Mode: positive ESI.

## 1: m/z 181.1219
strong (>30%): 137.060 [C8H9O2+]
medium (5-30%): 67.055 [C5H7+] 83.049 [C5H7O+] 93.070 [C7H9+] 107.085 [C8H11+] 111.080 [C7H11O+] 121.101 135.117 [C10H15+] 163.112 [C11H15O+] 181.122 [C11H17O2+ precursor]
Ion C11H17O2+, likely [M+H]+ of C11H16O2; structure open. (p = 0.85). It comes off at 180 s.
Ranked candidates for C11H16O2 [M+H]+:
8% Dihydroactinidiolide, CC1(C)CCCC2(C)OC(=O)C=C12
3% 2-ethyl-5-prop-2-enylcyclohexane-1,3-dione, C=CCC1CC(=O)C(CC)C(=O)C1
89% none of these

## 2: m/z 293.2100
strong (>30%): 81.070 [C6H9+] 108.081 123.080 [C8H11O+] 168.102 275.200 [C18H27O2+] 293.213 [C18H29O3+ precursor]
medium (5-30%): 93.070 [C7H9+] 95.086 [C7H11+] 107.085 [C8H11+] 220.133
Composition C18H29O3+; not identified further. (p = 1.00). It comes off at 180 s.

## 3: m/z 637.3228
strong (>30%): 343.165 [C19H23N2O4+] 344.173
medium (5-30%): 271.144 [C16H19N2O2+] 345.177 469.257 637.323 [C34H45N4O8+ precursor]
weak (<5%): 512.239 [C27H34N3O7+]
Ion C34H45N4O8+, likely [2M+H]+ of C17H22N2O4; structure open. Another ion of the same compound would help confirm this. (p = 0.73). It comes off at 181 s.

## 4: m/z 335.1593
strong (>30%): 257.128 [C15H17N2O2+] 285.123 [C16H17N2O3+] 303.133 [C16H19N2O4+]
medium (5-30%): 130.065 [C9H8N+] 166.086 [C9H12NO2+] 210.112 [C11H16NO3+] 229.134 [C14H17N2O+] 243.113 [C14H15N2O2+] 258.131 259.144 [C15H19N2O2+]
Ion C17H23N2O5+, likely [M+H]+ of C17H22N2O5; structure open. (p = 0.89). It comes off at 181 s.

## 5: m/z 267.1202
strong (>30%): 149.096 [C10H13O+] 203.106 267.121 [C12H20NaO5+ precursor]
medium (5-30%): 101.023 [C4H5O3+] 165.055 [C9H9O3+] 189.091 [C12H13O2+] 207.101 [C12H15O3+] 221.117 231.101 249.112
Ion C12H20NaO5+, likely [M+Na]+ of C12H20O5; structure open. A better scan would help confirm this. (p = 0.77). It comes off at 181 s.

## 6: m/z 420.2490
strong (>30%): 234.149 [C14H20NO2+]
medium (5-30%): 84.081 [C5H10N+] 126.091 [C7H12NO+] 128.070 [C6H10NO2+] 168.102 [C9H14NO2+] 174.128 [C12H16N+] 216.138 [C14H18NO+] 293.185 [C16H25N2O3+] 359.233 [C21H31N2O3+] 420.248 [C22H34N3O5+ precursor]
Ion formula probably C22H34N3O5+. (p = 0.76). It comes off at 182 s.

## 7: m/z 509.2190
strong (>30%): 137.060 [C8H9O2+] 151.075 [C9H11O2+] 161.060 [C10H9O2+] 175.075 [C11H11O2+] 180.102 189.091 [C12H13O2+] 195.101 [C11H15O3+] 207.102 [C12H15O3+]
medium (5-30%): 297.112 [C18H17O4+] 311.127 [C19H19O4+]
Ion C29H33O8+, likely [M+H]+ of C29H32O8; structure open. (p = 0.83). It comes off at 182 s.

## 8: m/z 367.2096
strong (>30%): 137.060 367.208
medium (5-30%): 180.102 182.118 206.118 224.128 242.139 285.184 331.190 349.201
Neutral losses: H2O to 349.201, 2 H2O to 331.190. It comes off at 182 s.

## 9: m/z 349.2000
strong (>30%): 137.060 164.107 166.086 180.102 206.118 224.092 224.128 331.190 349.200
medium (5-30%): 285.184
Composition C20H29O5+; not identified further. A better scan would help confirm this. Much of the strong signal is not assigned to this ion. It comes off at 183 s.

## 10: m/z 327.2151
strong (>30%): 81.070 [C6H9+] 89.042 291.195 [C18H27O3+]
medium (5-30%): 93.070 [C7H9+] 95.086 [C7H11+] 107.086 [C8H11+] 109.065 [C7H9O+] 123.080 [C8H11O+] 137.060 [C8H9O2+] 273.184 [C18H25O2+]
Ion C18H31O5+, likely [M+H]+ of C18H30O5; structure open. (p = 0.78). It comes off at 183 s.

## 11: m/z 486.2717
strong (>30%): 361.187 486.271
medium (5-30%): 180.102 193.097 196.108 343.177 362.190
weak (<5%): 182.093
No annotation. It comes off at 184 s.

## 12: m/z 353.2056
strong (>30%): 164.071 [C9H10NO2+] 182.081 [C9H12NO3+]
medium (5-30%): 136.076 [C8H10NO+]
weak (<5%): 165.074
Ion formula probably C18H29N2O5+. (p = 0.71). It comes off at 185 s.

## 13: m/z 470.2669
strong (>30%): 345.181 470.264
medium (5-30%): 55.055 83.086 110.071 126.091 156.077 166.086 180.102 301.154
Small ions: 83.086 C6H11+, 55.055 C4H7+. It comes off at 186 s.

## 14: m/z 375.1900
strong (>30%): 204.063 [C9H11NNaO3+] 375.189 [C18H28N2NaO5+ precursor]
medium (5-30%): 86.097 [C5H12N+] 160.133 [C8H18NO2+] 187.144 [C9H19N2O2+]
weak (<5%): 81.070 [C6H9+] 126.091 [C7H12NO+] 148.073 [C7H11NNaO+] 170.060 [C11H8NO+] 232.095
Ion formula probably C18H28N2NaO5+. Another ion of the same compound would help confirm this. (p = 0.65). It comes off at 186 s.

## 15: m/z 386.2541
strong (>30%): 147.080 [C10H11O+] 229.159 261.124 269.190 [C19H25O+] 275.164 [C17H23O3+] 315.195 [C20H27O3+]
medium (5-30%): 107.049 [C7H7O+] 196.133 [C11H18NO2+] 262.106 293.174 [C17H25O4+]
Ion C20H36NO6+, likely [M+H]+ of C20H35NO6; structure open. Class: Fatty Acyls. A better scan would help confirm this. (p = 0.86). It comes off at 187 s.

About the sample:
Species: Homo sapiens
Acquired on: Q Exactive
Material: feces
Extract: ethanol-water (9:1)
Method: C18 positive ESI, Q Exactive
Clinical group: healthy
Title: Amerindians UrbanizationGradient
